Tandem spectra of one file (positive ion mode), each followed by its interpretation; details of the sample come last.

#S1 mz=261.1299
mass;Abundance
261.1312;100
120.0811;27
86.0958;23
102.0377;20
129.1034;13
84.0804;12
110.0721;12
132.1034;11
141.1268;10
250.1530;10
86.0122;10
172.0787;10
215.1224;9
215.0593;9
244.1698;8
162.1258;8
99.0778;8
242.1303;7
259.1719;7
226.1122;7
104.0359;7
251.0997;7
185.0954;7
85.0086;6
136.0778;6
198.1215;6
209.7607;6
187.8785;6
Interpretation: Mass differences fit CH2O2 to 215.1224, C6H10O5 to 99.0778. By mass alone: 86.0958 C5H12N+, 84.0804 C5H10N+. Formula candidates: C11H21N2O3S+ 0.22. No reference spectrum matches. tR 2.8 min.

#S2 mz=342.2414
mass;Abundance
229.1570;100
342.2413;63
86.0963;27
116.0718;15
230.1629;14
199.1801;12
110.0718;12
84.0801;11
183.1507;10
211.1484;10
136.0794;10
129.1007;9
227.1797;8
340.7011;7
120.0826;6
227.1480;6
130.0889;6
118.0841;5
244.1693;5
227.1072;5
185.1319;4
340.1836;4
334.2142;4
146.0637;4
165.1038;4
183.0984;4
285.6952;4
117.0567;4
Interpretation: Likely diprotin A, CCC(C)C(N)C(=O)N1CCCC1C(=O)NC(C(=O)O)C(C)CC or a close isomer (C17H31N3O4, [M+H]+). Confidence 0.89. tR 2.8 min.
Candidates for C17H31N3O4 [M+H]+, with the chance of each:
diprotin A, CCC(C)C(N)C(=O)N1CCCC1C(=O)NC(C(=O)O)C(C)CC (0.31)
Leu-Pro-Ile, CCC(C)C(NC(=O)C1CCCN1C(=O)C(N)CC(C)C)C(=O)O (0.06)
Ile-Pro-Leu, CCC(C)C(N)C(=O)N1CCCC1C(=O)NC(CC(C)C)C(=O)O (0.04)
Leu-Pro-Leu, CC(C)CC(N)C(=O)N1CCCC1C(=O)NC(CC(C)C)C(=O)O (0.03)
something else (0.56)
Peaks:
342.2413: C17H32N3O4+ precursor
244.1693: C16H22NO+
211.1484: C16H19+
199.1801: C11H23N2O+
185.1319: C14H17+
183.1507: C10H19N2O+
165.1038: C9H13N2O+
129.1007: C6H13N2O+
120.0826: C8H10N+
117.0567: C5H9O3+
116.0718: C5H10NO2+
110.0718: C5H8N3+
86.0963: C5H12N+
84.0801: C5H10N+

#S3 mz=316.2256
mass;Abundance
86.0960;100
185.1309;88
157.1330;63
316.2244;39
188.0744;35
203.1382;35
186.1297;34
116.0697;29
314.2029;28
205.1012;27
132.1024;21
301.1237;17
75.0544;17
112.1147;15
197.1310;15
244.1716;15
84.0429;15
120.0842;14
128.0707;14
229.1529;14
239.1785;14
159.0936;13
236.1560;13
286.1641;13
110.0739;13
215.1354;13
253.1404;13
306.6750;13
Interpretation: Ion C15H30N3O4+, likely [M+H]+ of C15H29N3O4; structure open. A better scan would help confirm this. Confidence 0.85. tR 2.8 min.
Peaks:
316.2244: C15H30N3O4+ precursor
239.1785: C13H23N2O2+
229.1529: C11H21N2O3+
203.1382: C9H19N2O3+
197.1310: C10H17N2O2+
186.1297: C13H16N+
159.0936: C10H11N2+
157.1330: C8H17N2O+
132.1024: C6H14NO2+
128.0707: C6H10NO2+
116.0697: C5H10NO2+
86.0960: C5H12N+
84.0429: C4H6NO+
75.0544: C2H7N2O+

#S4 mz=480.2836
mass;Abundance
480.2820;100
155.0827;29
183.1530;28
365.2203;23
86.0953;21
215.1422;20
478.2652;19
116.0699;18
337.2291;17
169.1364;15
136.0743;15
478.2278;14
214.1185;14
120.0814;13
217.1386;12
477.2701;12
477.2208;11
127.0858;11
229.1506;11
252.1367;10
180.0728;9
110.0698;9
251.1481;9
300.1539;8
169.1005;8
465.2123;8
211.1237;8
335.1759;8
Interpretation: Tentatively CCC(C)C(NC(=O)C1CCCN1C(=O)CNC(=O)C1CCCN1)C(=O)N1CCCC1C(=O)O or a related isomer (C23H37N5O6, [M+H]+). A better scan would help confirm this. Confidence 0.52. tR 2.8 min.
Candidates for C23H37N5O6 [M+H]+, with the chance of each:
CCC(C)C(NC(=O)C1CCCN1C(=O)CNC(=O)C1CCCN1)C(=O)N1CCCC1C(=O)O (0.31)
CC(C)CC(NC(=O)C1CCCN1C(=O)CNC(=O)C1CCCN1)C(=O)N1CCCC1C(=O)O (in silico) (0.04)
something else (0.65)
Peaks:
480.2820: C23H38N5O6+ precursor
365.2203: C18H29N4O4+
337.2291: C22H29N2O+
300.1539: C13H22N3O5+
214.1185: C9H16N3O3+
211.1237: C14H15N2+
169.1005: C13H13+
155.0827: C7H11N2O2+
127.0858: C6H11N2O+
120.0814: C8H10N+
116.0699: C5H10NO2+
110.0698: C5H8N3+
86.0953: C5H12N+

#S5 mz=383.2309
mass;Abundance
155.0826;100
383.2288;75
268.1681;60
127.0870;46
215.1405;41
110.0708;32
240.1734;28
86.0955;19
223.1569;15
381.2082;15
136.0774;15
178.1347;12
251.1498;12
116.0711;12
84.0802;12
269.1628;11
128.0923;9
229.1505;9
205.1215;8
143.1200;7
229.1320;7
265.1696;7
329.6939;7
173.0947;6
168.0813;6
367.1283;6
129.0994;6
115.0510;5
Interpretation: Ion C18H31N4O5+, likely [M+H]+ of C18H30N4O5; structure open. Confidence 0.80. tR 2.8 min.
Peaks:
383.2288: C18H31N4O5+ precursor
268.1681: C13H22N3O3+
265.1696: C13H21N4O2+
251.1498: C12H19N4O2+
229.1320: C9H17N4O3+
215.1405: C10H19N2O3+
178.1347: C10H16N3+
168.0813: C12H10N+
155.0826: C7H11N2O2+
143.1200: C7H15N2O+
136.0774: C8H10NO+
127.0870: C6H11N2O+
116.0711: C5H10NO2+
115.0510: C4H7N2O2+
110.0708: C5H8N3+
86.0955: C5H12N+
84.0802: C5H10N+

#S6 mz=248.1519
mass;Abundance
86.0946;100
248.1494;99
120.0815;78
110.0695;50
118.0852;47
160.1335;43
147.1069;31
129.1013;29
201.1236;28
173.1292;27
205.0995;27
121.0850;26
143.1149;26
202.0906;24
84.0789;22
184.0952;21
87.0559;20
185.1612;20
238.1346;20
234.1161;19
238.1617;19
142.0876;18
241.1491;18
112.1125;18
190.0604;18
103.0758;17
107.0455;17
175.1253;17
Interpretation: Tentative composition C11H22NO5+. A better scan would help confirm this. tR 2.8 min.

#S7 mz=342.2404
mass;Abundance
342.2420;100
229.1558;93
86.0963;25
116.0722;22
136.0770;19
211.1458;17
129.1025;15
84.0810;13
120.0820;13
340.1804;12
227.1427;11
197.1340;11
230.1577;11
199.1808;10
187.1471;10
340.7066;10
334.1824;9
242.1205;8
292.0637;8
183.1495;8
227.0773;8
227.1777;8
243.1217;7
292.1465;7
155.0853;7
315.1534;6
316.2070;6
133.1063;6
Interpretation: Tentatively diprotin A, CCC(C)C(N)C(=O)N1CCCC1C(=O)NC(C(=O)O)C(C)CC or a related isomer (C17H31N3O4, [M+H]+). Confidence 0.56. tR 2.8 min.
Candidates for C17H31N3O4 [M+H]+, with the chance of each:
diprotin A, CCC(C)C(N)C(=O)N1CCCC1C(=O)NC(C(=O)O)C(C)CC (0.16)
something else (0.84)
Peaks:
342.2420: C17H32N3O4+ precursor
229.1558: C11H21N2O3+
227.1777: C12H23N2O2+
227.1427: C16H19O+
211.1458: C11H19N2O2+
199.1808: C11H23N2O+
197.1340: C15H17+
187.1471: C14H19+
183.1495: C10H19N2O+
155.0853: C12H11+
136.0770: C8H10NO+
129.1025: C6H13N2O+
120.0820: C8H10N+
116.0722: C5H10NO2+
86.0963: C5H12N+
84.0810: C5H10N+

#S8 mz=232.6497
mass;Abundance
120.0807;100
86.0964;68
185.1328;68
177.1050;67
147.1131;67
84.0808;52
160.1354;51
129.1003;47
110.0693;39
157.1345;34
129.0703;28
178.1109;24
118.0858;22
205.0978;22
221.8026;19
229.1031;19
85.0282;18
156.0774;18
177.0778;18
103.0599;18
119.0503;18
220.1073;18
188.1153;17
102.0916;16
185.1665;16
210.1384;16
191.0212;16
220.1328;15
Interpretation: No confident formula. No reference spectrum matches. tR 2.8 min.

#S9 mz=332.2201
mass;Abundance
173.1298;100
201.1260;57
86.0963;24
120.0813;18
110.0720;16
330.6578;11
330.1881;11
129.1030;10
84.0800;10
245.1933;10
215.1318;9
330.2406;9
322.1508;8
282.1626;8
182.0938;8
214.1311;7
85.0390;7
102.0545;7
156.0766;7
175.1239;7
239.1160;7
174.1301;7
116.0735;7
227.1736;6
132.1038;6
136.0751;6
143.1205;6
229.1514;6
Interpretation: Tentative composition C15H30N3O5+. A better scan would help confirm this. Confidence 0.81. tR 2.8 min.
Candidates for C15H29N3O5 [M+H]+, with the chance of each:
Ser-Leu-Leu, CC(C)CC(NC(=O)C(CC(C)C)NC(=O)C(N)CO)C(=O)O (0.13)
Ser-Ile-Ile, CCC(C)C(NC(=O)C(NC(=O)C(N)CO)C(C)CC)C(=O)O (0.08)
Ser-Ile-Leu, CCC(C)C(NC(=O)C(N)CO)C(=O)NC(CC(C)C)C(=O)O (0.07)
Thr-Val-Leu, CC(C)CC(NC(=O)C(NC(=O)C(N)C(C)O)C(C)C)C(=O)O (0.06)
Ser-Leu-Ile, CCC(C)C(NC(=O)C(CC(C)C)NC(=O)C(N)CO)C(=O)O (0.05)
something else (0.61)
Peaks:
227.1736: C12H23N2O2+
182.0938: C8H12N3O2+
175.1239: C11H15N2+
174.1301: C12H16N+
173.1298: C8H17N2O2+
156.0766: C6H10N3O2+
136.0751: C8H10NO+
132.1038: C6H14NO2+
129.1030: C6H13N2O+
120.0813: C8H10N+
110.0720: C5H8N3+
102.0545: C4H8NO2+
86.0963: C5H12N+
85.0390: C3H5N2O+
84.0800: C5H10N+

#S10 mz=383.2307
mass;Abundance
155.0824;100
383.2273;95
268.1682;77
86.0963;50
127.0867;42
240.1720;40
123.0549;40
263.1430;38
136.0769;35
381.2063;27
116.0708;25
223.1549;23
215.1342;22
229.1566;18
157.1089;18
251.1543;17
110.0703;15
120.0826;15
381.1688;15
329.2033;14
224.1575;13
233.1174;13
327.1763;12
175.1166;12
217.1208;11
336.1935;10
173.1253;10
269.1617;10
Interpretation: Ion C18H31N4O5+, likely [M+H]+ of C18H30N4O5; structure open. A better scan would help confirm this. Confidence 0.72. tR 2.8 min.
Candidates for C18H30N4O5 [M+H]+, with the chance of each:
CCC(C)C(NC(=O)C1CCCN1C(=O)CN)C(=O)N1CCCC1C(=O)O (0.10)
something else (0.90)
Peaks:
383.2273: C18H31N4O5+ precursor
336.1935: C17H26N3O4+
269.1617: C12H21N4O3+
268.1682: C13H22N3O3+
251.1543: C17H19N2+
240.1720: C12H22N3O2+
233.1174: C14H17O3+
157.1089: C6H13N4O+
155.0824: C7H11N2O2+
136.0769: C8H10NO+
127.0867: C6H11N2O+
123.0549: C6H7N2O+
120.0826: C8H10N+
116.0708: C5H10NO2+
110.0703: C5H8N3+
86.0963: C5H12N+

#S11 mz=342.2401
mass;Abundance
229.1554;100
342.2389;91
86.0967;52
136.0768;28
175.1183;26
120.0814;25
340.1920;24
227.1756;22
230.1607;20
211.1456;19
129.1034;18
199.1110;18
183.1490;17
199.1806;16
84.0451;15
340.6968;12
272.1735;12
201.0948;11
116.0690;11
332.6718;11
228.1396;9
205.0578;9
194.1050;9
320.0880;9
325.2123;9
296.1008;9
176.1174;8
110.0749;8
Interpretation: Tentatively diprotin A, CCC(C)C(N)C(=O)N1CCCC1C(=O)NC(C(=O)O)C(C)CC or a related isomer (C17H31N3O4, [M+H]+). Confidence 0.56. tR 2.8 min.
Candidates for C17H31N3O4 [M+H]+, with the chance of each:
Ile-Ile-Pro, CCC(C)C(N)C(=O)NC(C(=O)N1CCCC1C(=O)O)C(C)CC (0.07)
diprotin A, CCC(C)C(N)C(=O)N1CCCC1C(=O)NC(C(=O)O)C(C)CC (0.07)
something else (0.86)
Peaks:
342.2389: C17H32N3O4+ precursor
325.2123: C17H29N2O4+
229.1554: C11H21N2O3+
228.1396: C15H18NO+
227.1756: C12H23N2O2+
211.1456: C11H19N2O2+
199.1806: C11H23N2O+
199.1110: C14H15O+
183.1490: C10H19N2O+
176.1174: C10H14N3+
136.0768: C8H10NO+
129.1034: C6H13N2O+
120.0814: C8H10N+
116.0690: C5H10NO2+
86.0967: C5H12N+
84.0451: C4H6NO+

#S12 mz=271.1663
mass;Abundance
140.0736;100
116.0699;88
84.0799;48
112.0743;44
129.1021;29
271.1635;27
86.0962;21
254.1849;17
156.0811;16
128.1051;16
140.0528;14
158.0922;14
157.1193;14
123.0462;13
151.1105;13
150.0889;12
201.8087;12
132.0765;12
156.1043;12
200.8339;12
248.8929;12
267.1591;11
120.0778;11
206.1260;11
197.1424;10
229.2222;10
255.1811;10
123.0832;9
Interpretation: Tentative composition C13H23N2O4+. Confidence 0.57. tR 2.8 min.
Peaks:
271.1635: C13H23N2O4+ precursor
156.0811: C11H10N+
151.1105: C10H15O+
129.1021: C6H13N2O+
123.0462: C7H7O2+
116.0699: C5H10NO2+
112.0743: C6H10NO+
86.0962: C5H12N+
84.0799: C5H10N+

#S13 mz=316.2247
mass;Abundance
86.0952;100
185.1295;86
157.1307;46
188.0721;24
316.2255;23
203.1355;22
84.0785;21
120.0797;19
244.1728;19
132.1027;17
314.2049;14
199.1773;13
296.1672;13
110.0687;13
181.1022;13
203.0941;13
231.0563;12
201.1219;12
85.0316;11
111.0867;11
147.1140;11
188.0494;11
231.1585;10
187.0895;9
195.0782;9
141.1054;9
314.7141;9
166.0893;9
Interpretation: Tentative composition C15H30N3O4+. tR 2.8 min.

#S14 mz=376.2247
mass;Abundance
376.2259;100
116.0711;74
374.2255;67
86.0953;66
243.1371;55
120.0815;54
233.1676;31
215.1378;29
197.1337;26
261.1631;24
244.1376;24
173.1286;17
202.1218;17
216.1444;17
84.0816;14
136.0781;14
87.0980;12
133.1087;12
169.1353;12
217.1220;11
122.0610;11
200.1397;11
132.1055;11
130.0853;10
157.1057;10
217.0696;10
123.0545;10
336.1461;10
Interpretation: Tentative composition C20H30N3O4+. Confidence 0.58. tR 2.9 min.
Candidates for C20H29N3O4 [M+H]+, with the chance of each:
Leu-Phe-Pro, CC(C)CC(N)C(=O)NC(Cc1ccccc1)C(=O)N1CCCC1C(=O)O (0.22)
Ile-Phe-Pro, CCC(C)C(N)C(=O)NC(Cc1ccccc1)C(=O)N1CCCC1C(=O)O (0.12)
Phe-Ile-Pro, CCC(C)C(NC(=O)C(N)Cc1ccccc1)C(=O)N1CCCC1C(=O)O (0.06)
Phe-Leu-Pro, CC(C)CC(NC(=O)C(N)Cc1ccccc1)C(=O)N1CCCC1C(=O)O (0.06)
something else (0.54)
Peaks:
376.2259: C20H30N3O4+ precursor
261.1631: C15H21N2O2+
233.1676: C14H21N2O+
217.1220: C14H17O2+
215.1378: C10H19N2O3+
202.1218: C13H16NO+
200.1397: C9H18N3O2+
197.1337: C15H17+
173.1286: C8H17N2O2+
169.1353: C9H17N2O+
130.0853: C6H12NO2+
123.0545: C6H7N2O+
122.0610: C7H8NO+
120.0815: C8H10N+
116.0711: C5H10NO2+
86.0953: C5H12N+
84.0816: C5H10N+

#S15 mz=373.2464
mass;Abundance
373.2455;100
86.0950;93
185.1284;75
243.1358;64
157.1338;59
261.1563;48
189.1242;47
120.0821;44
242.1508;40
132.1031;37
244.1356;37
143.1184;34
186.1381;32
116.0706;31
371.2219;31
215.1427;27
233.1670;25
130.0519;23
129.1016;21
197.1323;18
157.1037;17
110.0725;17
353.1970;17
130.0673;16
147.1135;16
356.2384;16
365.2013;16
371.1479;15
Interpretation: Ion C17H33N4O5+, likely [M+H]+ of C17H32N4O5; structure open. A better scan would help confirm this. Confidence 0.81. tR 2.9 min.
Peaks:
373.2455: C17H33N4O5+ precursor
261.1563: C10H21N4O4+
244.1356: C15H18NO2+
242.1508: C11H20N3O3+
233.1670: C14H21N2O+
215.1427: C15H19O+
197.1323: C15H17+
189.1242: C8H17N2O3+
185.1284: C9H17N2O2+
157.1338: C8H17N2O+
147.1135: C6H15N2O2+
143.1184: C7H15N2O+
132.1031: C6H14NO2+
130.0673: C9H8N+
130.0519: C5H8NO3+
129.1016: C6H13N2O+
120.0821: C8H10N+
116.0706: C5H10NO2+
110.0725: C5H8N3+
86.0950: C5H12N+

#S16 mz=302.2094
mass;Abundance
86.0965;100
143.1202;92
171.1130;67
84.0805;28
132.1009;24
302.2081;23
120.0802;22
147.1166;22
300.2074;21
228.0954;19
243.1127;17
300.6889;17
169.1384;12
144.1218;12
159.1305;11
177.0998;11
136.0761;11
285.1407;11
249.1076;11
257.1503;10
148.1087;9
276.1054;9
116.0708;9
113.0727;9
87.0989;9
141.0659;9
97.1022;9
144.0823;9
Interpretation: Tentative composition C14H28N3O4+. A better scan would help confirm this. Confidence 0.78. tR 2.9 min.
Candidates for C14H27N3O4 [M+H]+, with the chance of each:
Gly-Leu-Leu, CC(C)CC(NC(=O)C(CC(C)C)NC(=O)CN)C(=O)O (0.15)
Gly-Ile-Leu, CCC(C)C(NC(=O)CN)C(=O)NC(CC(C)C)C(=O)O (0.08)
Gly-Leu-Ile, CCC(C)C(NC(=O)C(CC(C)C)NC(=O)CN)C(=O)O (0.06)
Gly-Ile-Ile, CCC(C)C(NC(=O)C(NC(=O)CN)C(C)CC)C(=O)O (0.04)
CC(C)CC(N)C(=O)NCC(=O)NC(CC(C)C)C(=O)O (0.04)
something else (0.63)
Peaks:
302.2081: C14H28N3O4+ precursor
257.1503: C12H21N2O4+
171.1130: C8H15N2O2+
148.1087: C5H14N3O2+
147.1166: C11H15+
144.0823: C10H10N+
143.1202: C7H15N2O+
141.0659: C6H9N2O2+
136.0761: C8H10NO+
132.1009: C6H14NO2+
120.0802: C8H10N+
116.0708: C5H10NO2+
113.0727: C5H9N2O+
97.1022: C7H13+
86.0965: C5H12N+
84.0805: C5H10N+

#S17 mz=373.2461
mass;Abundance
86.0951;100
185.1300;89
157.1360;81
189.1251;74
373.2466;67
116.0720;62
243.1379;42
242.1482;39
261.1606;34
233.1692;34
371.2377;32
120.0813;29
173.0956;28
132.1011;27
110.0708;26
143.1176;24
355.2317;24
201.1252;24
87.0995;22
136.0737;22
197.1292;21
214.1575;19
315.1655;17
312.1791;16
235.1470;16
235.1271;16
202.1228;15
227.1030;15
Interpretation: Tentative composition C17H33N4O5+. A better scan would help confirm this. Confidence 0.74. tR 2.9 min.
Peaks:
373.2466: C17H33N4O5+ precursor
355.2317: C17H31N4O4+
315.1655: C13H23N4O5+
312.1791: C16H26NO5+
261.1606: C15H21N2O2+
242.1482: C11H20N3O3+
235.1271: C9H19N2O5+
227.1030: C10H15N2O4+
202.1228: C13H16NO+
201.1252: C9H17N2O3+
197.1292: C10H17N2O2+
189.1251: C8H17N2O3+
185.1300: C9H17N2O2+
173.0956: C12H13O+
143.1176: C7H15N2O+
132.1011: C6H14NO2+
120.0813: C8H10N+
116.0720: C5H10NO2+
110.0708: C5H8N3+
86.0951: C5H12N+

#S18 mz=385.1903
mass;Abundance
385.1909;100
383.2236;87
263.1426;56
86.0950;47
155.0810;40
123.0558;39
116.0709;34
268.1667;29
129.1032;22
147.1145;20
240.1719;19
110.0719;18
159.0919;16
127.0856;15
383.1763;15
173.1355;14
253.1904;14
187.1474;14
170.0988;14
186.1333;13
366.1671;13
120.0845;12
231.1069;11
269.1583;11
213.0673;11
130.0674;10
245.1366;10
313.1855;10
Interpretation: By mass alone: 116.0709 C5H10NO2+, 86.0950 C5H12N+. No confident formula. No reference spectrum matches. tR 2.9 min.

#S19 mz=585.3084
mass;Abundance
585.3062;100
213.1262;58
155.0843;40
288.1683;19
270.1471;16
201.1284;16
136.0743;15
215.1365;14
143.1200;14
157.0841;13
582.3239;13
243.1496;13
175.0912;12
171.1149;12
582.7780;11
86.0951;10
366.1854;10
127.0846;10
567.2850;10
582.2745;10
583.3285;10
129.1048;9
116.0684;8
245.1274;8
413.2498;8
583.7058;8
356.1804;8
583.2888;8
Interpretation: By mass alone: 143.1200 C7H15N2O+, 86.0951 C5H12N+. No confident formula. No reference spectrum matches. tR 2.9 min.

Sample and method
Organism: Mus musculus
MS platform: maXis
Preparation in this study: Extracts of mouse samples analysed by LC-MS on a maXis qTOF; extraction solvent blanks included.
Sample metadata: model: MUP-uPA
Study: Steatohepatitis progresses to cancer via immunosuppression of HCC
